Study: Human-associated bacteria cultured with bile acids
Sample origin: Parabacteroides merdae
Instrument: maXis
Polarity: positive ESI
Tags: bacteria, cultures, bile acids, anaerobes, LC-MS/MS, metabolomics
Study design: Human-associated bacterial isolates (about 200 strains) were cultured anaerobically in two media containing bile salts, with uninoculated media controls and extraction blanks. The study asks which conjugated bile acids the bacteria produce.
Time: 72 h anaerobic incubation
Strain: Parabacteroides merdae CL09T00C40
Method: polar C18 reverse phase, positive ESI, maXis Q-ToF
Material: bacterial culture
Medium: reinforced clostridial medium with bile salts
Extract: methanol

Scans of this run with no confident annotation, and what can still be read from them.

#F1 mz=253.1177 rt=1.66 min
84.044 (31)
84.082 (71) = C5H10N+
103.057 (50)
110.071 (140)
120.081 (999) = C8H10N+
121.085 (137)
131.048 (54) = C9H7O+
166.087 (133) = C9H12NO2+
167.088 (35)
207.112 (46) = C11H15N2O2+
Interpretation: [M+H]+ of C12H16N2O4; a weak lead is Ser-phe, NC(CO)C(=O)NC(Cc1ccccc1)C(=O)O or something close to it. Class: Carboxylic acids and derivatives.
Candidates for C12H16N2O4 [M+H]+, with the chance of each: Ser-phe, NC(CO)C(=O)NC(Cc1ccccc1)C(=O)O, p=0.66 | other, p=0.34

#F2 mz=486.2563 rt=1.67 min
84.046 (236)
84.082 (79) = C5H10N+
86.097 (281) = C5H12N+
101.071 (99) = C4H9N2O+
110.068 (73)
116.071 (77) = C5H10NO2+
129.103 (132)
130.050 (143) = C5H8NO3+
131.118 (202) = C6H15N2O+
140.069 (65)
143.080 (77)
147.113 (65) = C6H15N2O2+
148.060 (65) = C5H10NO4+
172.105 (78)
175.120 (79)
176.086 (79)
187.108 (106) = C8H15N2O3+
203.105 (87)
209.103 (77)
225.093 (77)
225.121 (62)
242.150 (93) = C11H20N3O3+
245.113 (999) = C10H17N2O5+
246.118 (166)
355.147 (72)
398.804 (60)
419.139 (65)
447.737 (62)
Interpretation: Tentative composition C21H36N5O8+.
Candidates for C21H35N5O8 [M+H]+, with the chance of each: CC(C)CC(N)C(=O)NC(CCC(N)=O)C(=O)N1CCCC1C(=O)NC(CCC(=O)O)C(=O)O (in silico), p=0.04 | CCC(C)C(N)C(=O)NC(CCC(N)=O)C(=O)NC(CCC(=O)O)C(=O)N1CCCC1C(=O)O (in silico), p=0.03 | CC(C)CC(N)C(=O)NC(CCC(N)=O)C(=O)NC(CCC(=O)O)C(=O)N1CCCC1C(=O)O (in silico), p=0.03 | other, p=0.90

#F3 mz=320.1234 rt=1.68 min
83.061 (69) = C4H7N2+
84.082 (239)
86.062 (101)
86.095 (275) = C5H12N+
95.057 (55)
110.071 (191) = C5H8N3+
112.075 (57)
116.069 (144)
120.080 (125) = C8H10N+
130.065 (346) = C9H8N+
132.080 (329)
132.102 (60)
141.068 (112)
142.066 (127) = C10H8N+
143.079 (84)
144.083 (388)
145.087 (106)
158.094 (73)
159.091 (999) = C10H11N2+
160.092 (165)
163.086 (62) = C9H11N2O+
170.058 (354) = C8H10O4+•
171.062 (71)
175.119 (60)
195.113 (88) = C10H15N2O2+
215.078 (65)
248.157 (57)
303.100 (67)
Interpretation: [M+H]+ of C15H17N3O5; probably Tryptophyl-Aspartate, NC(Cc1c[nH]c2ccccc12)C(=O)NC(CC(=O)O)C(=O)O or a near isomer. Class: Carboxylic acids and derivatives.
Candidates for C15H17N3O5 [M+H]+, with the chance of each: Tryptophyl-Aspartate, NC(Cc1c[nH]c2ccccc12)C(=O)NC(CC(=O)O)C(=O)O, p=0.72 | other, p=0.28

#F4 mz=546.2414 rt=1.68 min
84.044 (111) = C4H6NO+
86.097 (174) = C5H12N+
110.072 (138)
115.087 (123) = C5H11N2O+
116.073 (159)
127.086 (108) = C6H11N2O+
129.101 (186)
130.050 (197) = C5H8NO3+
142.087 (108) = C7H12NO2+
148.060 (121) = C5H10NO4+
155.077 (151)
157.097 (463) = C7H13N2O2+
169.136 (201)
171.077 (134) = C7H11N2O3+
185.092 (503) = C8H13N2O3+
187.109 (649) = C11H13N3+•
188.108 (166) = C12H14NO+
202.118 (108) = C8H16N3O3+
235.094 (620) = C8H15N2O6+
236.091 (153) = C12H14NO4+
242.150 (111) = C11H20N3O3+
303.101 (178)
314.138 (163)
321.121 (138)
332.145 (999) = C13H22N3O7+
333.151 (209)
344.184 (141)
345.173 (118)
Interpretation: Tentative composition C22H36N5O11+.

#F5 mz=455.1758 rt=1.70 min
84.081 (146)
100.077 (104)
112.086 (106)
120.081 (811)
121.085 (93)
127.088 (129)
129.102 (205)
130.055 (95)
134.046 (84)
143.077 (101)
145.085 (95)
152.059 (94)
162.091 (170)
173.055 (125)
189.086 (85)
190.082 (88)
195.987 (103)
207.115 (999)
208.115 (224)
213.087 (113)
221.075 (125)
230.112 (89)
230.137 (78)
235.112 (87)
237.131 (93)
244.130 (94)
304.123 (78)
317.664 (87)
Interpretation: Low-mass fragments fit 173.055 C6H9N2O4+, 120.081 C8H10N+, 112.086 C5H10N3+, 84.081 C5H10N+. Possible markers: 120.081 (phenylalanine immonium).

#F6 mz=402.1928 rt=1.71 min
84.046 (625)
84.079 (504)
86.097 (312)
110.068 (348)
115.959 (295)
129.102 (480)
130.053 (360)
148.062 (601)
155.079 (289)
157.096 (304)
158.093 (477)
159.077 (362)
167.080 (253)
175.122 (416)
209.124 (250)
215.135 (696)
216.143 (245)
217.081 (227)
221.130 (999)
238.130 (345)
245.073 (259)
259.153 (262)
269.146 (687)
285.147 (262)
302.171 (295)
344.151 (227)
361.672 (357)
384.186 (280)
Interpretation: Low-mass fragments fit 86.097 C5H12N+. Possible markers: 86.097 (leucine or isoleucine immonium).

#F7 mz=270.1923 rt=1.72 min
84.081 (52) = C5H10N+
86.097 (45) = C5H12N+
98.061 (145) = C5H8NO+
110.072 (65) = C5H8N3+
112.088 (38)
116.070 (111) = C5H10NO2+
127.085 (30)
129.102 (150) = C6H13N2O+
132.080 (33)
138.126 (79)
141.103 (71) = C7H13N2O+
166.122 (165) = C10H16NO+
182.168 (41)
183.149 (392) = C10H19N2O+
184.150 (54)
185.103 (56) = C7H13N4O2+
211.144 (999) = C11H19N2O2+
212.145 (48)
225.170 (38)
244.163 (31)
253.166 (38)
270.195 (131) = C12H24N5O2+ precursor
Interpretation: [M+H]+ of C12H23N5O2; a weak lead is cyclo(L-Leu-Arg), CC(C)CC1NC(=O)C(CCCNC(=N)N)NC1=O or something close to it.
Candidates for C12H23N5O2 [M+H]+, with the chance of each: cyclo(L-Leu-Arg), CC(C)CC1NC(=O)C(CCCNC(=N)N)NC1=O, p=0.43 | CCC(C)C1NC(=O)C(CCCNC(=N)N)NC1=O (in silico), p=0.06 | other, p=0.51

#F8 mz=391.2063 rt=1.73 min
86.060 (80) = C4H8NO+
86.098 (301)
110.071 (126)
120.082 (227) = C8H10N+
127.084 (134)
129.104 (173)
130.086 (104) = C6H12NO2+
147.112 (139) = C6H15N2O2+
155.081 (104) = C7H11N2O2+
178.087 (98) = C10H12NO2+
181.136 (98)
196.098 (240) = C10H14NO3+
197.107 (111) = C13H13N2+
212.128 (128) = C11H18NO3+
214.107 (575) = C10H16NO4+
226.149 (93)
229.154 (118) = C11H21N2O3+
232.116 (207)
244.165 (207)
258.133 (99) = C12H20NO5+
261.170 (79) = C13H25O5+
282.195 (97)
307.163 (113)
309.178 (178)
337.187 (113) = C15H29O8+
355.186 (999) = C17H27N2O6+
356.188 (161)
373.199 (149) = C17H29N2O7+
Interpretation: Likely formula C17H30N2O8 ([M+H]+, ion C17H31N2O8+). A better scan would help confirm this.

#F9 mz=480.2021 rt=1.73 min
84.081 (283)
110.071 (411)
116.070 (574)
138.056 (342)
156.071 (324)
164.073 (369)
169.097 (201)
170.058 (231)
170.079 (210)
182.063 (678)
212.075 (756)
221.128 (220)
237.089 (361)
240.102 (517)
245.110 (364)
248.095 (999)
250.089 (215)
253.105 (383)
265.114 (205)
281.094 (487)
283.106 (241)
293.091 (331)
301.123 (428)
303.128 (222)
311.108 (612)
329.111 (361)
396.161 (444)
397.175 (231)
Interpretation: Low-mass fragments fit 116.070 C5H10NO2+, 84.081 C5H10N+. Possible markers: 84.081 (lysine or pipecolate immonium).

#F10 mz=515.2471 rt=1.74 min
84.083 (197)
102.057 (195)
110.072 (201)
116.072 (141) = C5H10NO2+
127.090 (259)
129.106 (285)
145.105 (152)
147.077 (186) = C5H11N2O3+
148.060 (173) = C5H10NO4+
155.082 (708) = C7H11N2O2+
159.991 (124)
171.078 (143)
186.123 (845) = C8H16N3O2+
195.115 (186)
198.122 (135) = C7H14N6O+•
214.120 (169)
235.117 (163) = C10H19O6+
243.139 (139) = C16H19O2+
244.107 (143) = C13H14N3O2+
285.151 (158) = C7H21N6O6+
295.143 (128) = C18H19N2O2+
300.164 (135)
302.137 (999)
303.137 (143)
323.102 (122) = C18H15N2O4+
339.164 (133)
366.119 (143) = C17H20NO8+
468.562 (122)
Interpretation: Likely formula C21H34N6O9 ([M+H]+, ion C21H35N6O9+). A better scan would help confirm this.
Candidates for C21H34N6O9 [M+H]+, with the chance of each: CC(C)C(NC(=O)C(N)CC(N)=O)C(=O)N1CCCC1C(=O)NCC(=O)NC(CCC(=O)O)C(=O)O (in silico), p=0.17 | other, p=0.83

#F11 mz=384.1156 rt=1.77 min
83.061 (76) = C4H7N2+
84.081 (56) = C5H10N+
91.055 (103) = C7H7+
101.070 (101) = C4H9N2O+
112.090 (58)
115.086 (59) = C5H11N2O+
119.050 (179)
120.082 (83)
129.104 (253)
136.076 (738) = C8H10NO+
137.079 (59)
147.043 (79) = C9H7O2+
155.082 (103) = C7H11N2O2+
162.078 (152) = C7H8N5+
166.087 (137)
183.152 (60)
188.058 (139) = C10H8N2O2+•
192.052 (116) = C7H6N5O2+
206.069 (126) = C10H10N2O3+•
215.140 (235)
234.062 (107)
239.152 (90)
240.138 (104)
252.071 (999)
253.080 (103)
286.149 (104)
287.150 (58)
301.116 (167) = C11H17N4O6+
Interpretation: [M+H]+ of C14H17N5O8, probably S-N6-succinyladenosine, O=C(O)CC(Nc1ncnc2c1ncn2C1OC(CO)C(O)C1O)C(=O)O.
Candidates for C14H17N5O8 [M+H]+, with the chance of each: S-N6-succinyladenosine, O=C(O)CC(Nc1ncnc2c1ncn2C1OC(CO)C(O)C1O)C(=O)O, p=0.78 | other, p=0.22

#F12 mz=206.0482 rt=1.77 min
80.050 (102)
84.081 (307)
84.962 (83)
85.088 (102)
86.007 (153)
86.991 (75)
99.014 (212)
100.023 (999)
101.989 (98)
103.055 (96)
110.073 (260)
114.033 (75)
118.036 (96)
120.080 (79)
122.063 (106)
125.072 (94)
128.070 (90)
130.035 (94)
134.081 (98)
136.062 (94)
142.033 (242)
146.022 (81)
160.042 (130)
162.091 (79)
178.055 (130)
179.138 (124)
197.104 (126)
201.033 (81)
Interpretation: Likely formula C7H11NO4S ([M+H]+, ion C7H12NO4S+).

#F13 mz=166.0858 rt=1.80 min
80.945 (35)
83.062 (33)
84.960 (277)
91.055 (133)
103.054 (855) = C8H7+
104.061 (101)
107.932 (32)
108.041 (44)
108.931 (34)
118.064 (31)
120.081 (999) = C8H10N+ phenylalanine immonium
121.084 (160)
121.917 (34)
122.086 (37)
148.112 (37)
164.067 (34)
Interpretation: [M+H]+ of C9H11NO2, probably Phenylalanine, NC(Cc1ccccc1)C(=O)O. A better scan would help confirm this.
Candidates for C9H11NO2 [M+H]+, with the chance of each: Phenylalanine, NC(Cc1ccccc1)C(=O)O, p=0.77 | other, p=0.23

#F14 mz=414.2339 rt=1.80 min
84.043 (198)
102.056 (330) = C4H8NO2+
110.073 (275)
112.086 (243) = C5H10N3+
127.087 (901) = C6H11N2O+
130.049 (281) = C5H8NO3+
136.076 (311) = C8H10NO+
140.073 (207)
143.121 (196)
147.075 (745)
148.061 (205) = C6H6N5+
155.082 (999) = C7H11N2O2+
156.080 (296)
166.083 (177) = C4H12N3O4+
169.134 (241) = C9H17N2O+
171.112 (337) = C8H15N2O2+
175.125 (173)
185.091 (185) = C6H11N5O2+•
187.110 (609) = C11H13N3+•
242.135 (170) = C7H20N3O6+
244.097 (192)
244.130 (590) = C10H18N3O4+
247.109 (200)
260.163 (196)
268.164 (268) = C13H22N3O3+
286.150 (579) = C11H20N5O4+
331.134 (211)
353.180 (183) = C16H25N4O5+
Interpretation: Tentative composition C18H32N5O6+. A better scan would help confirm this.
Candidates for C18H31N5O6 [M+H]+, with the chance of each: CC(C)CC(NC(=O)CNC(=O)C1CCCN1)C(=O)NC(CCC(N)=O)C(=O)O, p=0.14 | other, p=0.86

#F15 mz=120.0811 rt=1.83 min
77.040 (764)
78.044 (179)
78.987 (74)
81.034 (153)
84.010 (79)
91.055 (664) = C7H7+
93.070 (269) = C7H9+
94.073 (50)
95.049 (204)
96.053 (58)
96.995 (105)
99.949 (55)
102.047 (365) = C8H6+•
103.054 (999) = C8H7+
104.059 (232)
105.046 (294)
118.064 (111)
118.084 (43)
120.082 (161) = C8H10N+ precursor
Interpretation: Composition C8H10N+; not identified further. A better scan would help confirm this.

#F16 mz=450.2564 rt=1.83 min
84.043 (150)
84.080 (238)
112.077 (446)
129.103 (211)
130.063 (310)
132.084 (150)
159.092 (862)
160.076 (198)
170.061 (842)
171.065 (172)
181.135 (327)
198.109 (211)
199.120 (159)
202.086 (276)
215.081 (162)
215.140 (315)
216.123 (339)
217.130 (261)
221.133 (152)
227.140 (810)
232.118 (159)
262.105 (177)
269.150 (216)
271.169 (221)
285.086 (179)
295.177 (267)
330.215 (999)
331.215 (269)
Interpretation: Low-mass fragments fit 159.092 C10H11N2+, 129.103 C6H13N2O+, 84.080 C5H10N+. Possible markers: 159.092 (tryptophan immonium), 84.080 (lysine or pipecolate immonium).

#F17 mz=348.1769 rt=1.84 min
84.045 (208) = C4H6NO+
86.099 (268)
87.055 (128) = C3H7N2O+
110.071 (999) = C5H8N3+
130.052 (155) = C8H6N2+•
141.102 (142) = C7H13N2O+
144.064 (146)
147.077 (322) = C5H11N2O3+
154.050 (230) = C7H8NO3+
166.084 (121)
171.077 (195) = C7H11N2O3+
189.086 (795) = C7H13N2O4+
190.091 (164)
207.089 (258) = C11H13NO3+•
217.082 (273) = C8H13N2O5+
224.113 (189) = C8H18NO6+
227.103 (231) = C10H15N2O4+
235.082 (130) = C9H15O7+
244.131 (437)
252.109 (878) = C9H18NO7+
253.116 (127)
255.110 (127) = C12H17NO5+•
291.118 (312) = C11H19N2O7+
297.147 (131)
303.125 (372)
321.130 (245)
339.143 (505)
340.143 (171)
Interpretation: Tentative composition C14H26N3O7+. A better scan would help confirm this.

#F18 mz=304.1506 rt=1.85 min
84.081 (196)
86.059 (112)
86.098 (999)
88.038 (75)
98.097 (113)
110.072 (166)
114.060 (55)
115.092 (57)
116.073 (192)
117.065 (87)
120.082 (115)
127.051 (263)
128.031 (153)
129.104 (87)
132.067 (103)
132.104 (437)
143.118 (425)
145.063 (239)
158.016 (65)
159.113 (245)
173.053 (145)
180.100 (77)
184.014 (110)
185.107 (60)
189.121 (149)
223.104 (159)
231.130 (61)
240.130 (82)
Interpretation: Likely formula C12H21N3O6 ([M+H]+, ion C12H22N3O6+).

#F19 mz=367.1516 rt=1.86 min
81.047 (32)
84.081 (93) = C5H10N+
86.095 (45) = C5H12N+
95.062 (73)
110.071 (999)
111.076 (60)
116.072 (75)
130.064 (35)
132.100 (44)
138.067 (78)
144.083 (74)
146.059 (121) = C9H8NO+
156.081 (39)
168.079 (31)
178.134 (604) = C12H18O+•
179.138 (99)
188.071 (148) = C11H10NO2+
189.073 (31)
206.128 (111)
223.155 (690) = C13H21NO2+•
224.158 (104)
225.157 (33)
229.095 (47)
234.123 (48)
251.150 (166) = C14H21NO3+•
252.151 (50)
258.114 (34)
332.109 (55)
Interpretation: Composition C17H23N2O7+; not identified further.
